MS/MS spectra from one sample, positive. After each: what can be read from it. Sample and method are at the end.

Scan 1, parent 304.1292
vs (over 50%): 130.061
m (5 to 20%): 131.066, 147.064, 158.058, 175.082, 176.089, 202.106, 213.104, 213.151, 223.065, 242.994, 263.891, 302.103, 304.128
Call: Likely formula C15H17N3O4 ([M+H]+, ion C15H18N3O4+). This scan alone may not settle the call. Retention time: 2.4 min.
Peak formulas, by exact mass: m/z 130.061 C4H8N3O2+ loss of C11H10O2 | m/z 147.064 C6H11O4+ loss of C9H7N3 | m/z 158.058 C10H8NO+ loss of C5H10N2O3 | m/z 213.104 C13H13N2O+ loss of C2H5NO3 | m/z 304.128 C15H18N3O4+ precursor
Chance of each structure for C15H17N3O4 [M+H]+: indol-3-ylacetylglutamine, NC(=O)CCC(NC(=O)Cc1c[nH]c2ccccc12)C(=O)O 32% | NC(=O)CCC(NC(=O)Cc1cc2ccccc2[nH]1)C(=O)O 4% | something else 64%

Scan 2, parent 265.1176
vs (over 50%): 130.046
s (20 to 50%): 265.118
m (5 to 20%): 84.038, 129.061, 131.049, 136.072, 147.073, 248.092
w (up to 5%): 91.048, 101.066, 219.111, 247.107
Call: C13H16N2O4, seen as [M+H]+; assigned to Phenylacetylglutamine, NC(=O)CCC(NC(=O)Cc1ccccc1)C(=O)O. Some main peaks are unassigned, so the spectrum may be mixed. Retention time: 2.2 min.

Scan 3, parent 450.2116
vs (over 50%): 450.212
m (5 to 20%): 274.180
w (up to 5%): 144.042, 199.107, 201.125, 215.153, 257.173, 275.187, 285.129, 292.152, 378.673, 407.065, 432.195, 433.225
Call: Likely formula C23H31NO8 ([M+H]+, ion C23H32NO8+). Retention time: 2.2 min.
Peak formulas, by exact mass: m/z 201.125 C14H17O+ | m/z 257.173 C14H25O4+ loss of C9H7NO4 | m/z 274.180 C17H24NO2+ loss of C6H8O6 | m/z 292.152 C16H22NO4+ loss of C7H10O4 | m/z 450.212 C23H32NO8+ precursor
Chance of each structure for C23H31NO8 [M+H]+: C[N+]1([O-])CCC23CCCCC2C1Cc1ccc(OC2OC(C(=O)O)C(O)C(O)C2O)cc13 (in silico) 11% | CN1CCC23CCCCC2C1C(O)c1ccc(OC2OC(C(=O)O)C(O)C(O)C2O)cc13 11% | something else 78%

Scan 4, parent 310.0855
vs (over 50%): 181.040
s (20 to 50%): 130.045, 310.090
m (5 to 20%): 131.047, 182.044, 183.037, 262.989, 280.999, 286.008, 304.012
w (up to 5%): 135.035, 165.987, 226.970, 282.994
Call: Ranked ion formulas (unconfirmed): C13H16N3O4S+, score 0.33. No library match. Retention time: 2.3 min.

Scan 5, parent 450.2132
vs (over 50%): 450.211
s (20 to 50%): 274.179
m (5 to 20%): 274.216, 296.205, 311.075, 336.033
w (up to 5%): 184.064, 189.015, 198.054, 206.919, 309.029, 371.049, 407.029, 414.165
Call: Ion formula probably C23H32NO8+. This scan alone may not settle the call. Retention time: 2.3 min.

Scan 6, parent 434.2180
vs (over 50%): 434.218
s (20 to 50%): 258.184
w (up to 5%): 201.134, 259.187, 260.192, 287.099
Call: Ion formula probably C23H32NO7+. Retention time: 2.2 min.
Peak formulas, by exact mass: m/z 258.184 C17H24NO+ loss of C6H8O6 | m/z 434.218 C23H32NO7+ precursor
Chance of each structure for C23H31NO7 [M+H]+: dextrorphan O-glucuronide, CN1CCC23CCCCC2C1Cc1ccc(OC2OC(C(=O)O)C(O)C(O)C2O)cc13 39% | CN1CCC23CCC1CC2CCc1ccc(OC2OC(C(=O)O)C(O)C(O)C2O)cc13 15% | something else 46%

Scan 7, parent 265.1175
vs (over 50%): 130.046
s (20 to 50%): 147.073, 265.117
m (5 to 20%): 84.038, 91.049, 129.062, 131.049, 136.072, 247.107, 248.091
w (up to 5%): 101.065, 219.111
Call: C13H16N2O4, seen as [M+H]+; assigned to Phenylacetylglutamine, NC(=O)CCC(NC(=O)Cc1ccccc1)C(=O)O. Some main peaks are unassigned, so the spectrum may be mixed. Retention time: 2.2 min.

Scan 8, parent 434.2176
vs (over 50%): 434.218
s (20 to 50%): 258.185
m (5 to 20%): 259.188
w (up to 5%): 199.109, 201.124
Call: [M+H]+ of C23H31NO7; a weak lead is dextrorphan O-glucuronide, CN1CCC23CCCCC2C1Cc1ccc(OC2OC(C(=O)O)C(O)C(O)C2O)cc13 or something close to it. Retention time: 2.2 min.
Peak formulas, by exact mass: m/z 258.185 C17H24NO+ loss of C6H8O6 | m/z 434.218 C23H32NO7+ precursor
Chance of each structure for C23H31NO7 [M+H]+: dextrorphan O-glucuronide, CN1CCC23CCCCC2C1Cc1ccc(OC2OC(C(=O)O)C(O)C(O)C2O)cc13 68% | C[N+]1(C2OC(C(=O)[O-])C(O)C(O)C2O)CCC23CCCCC2C1Cc1ccc(O)cc13 (in silico) 3% | something else 29%

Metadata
Organism: Homo sapiens
Acquired on: maXis
Material: urine
Clinical group: healthy
Project: DrugMetabolism
Repository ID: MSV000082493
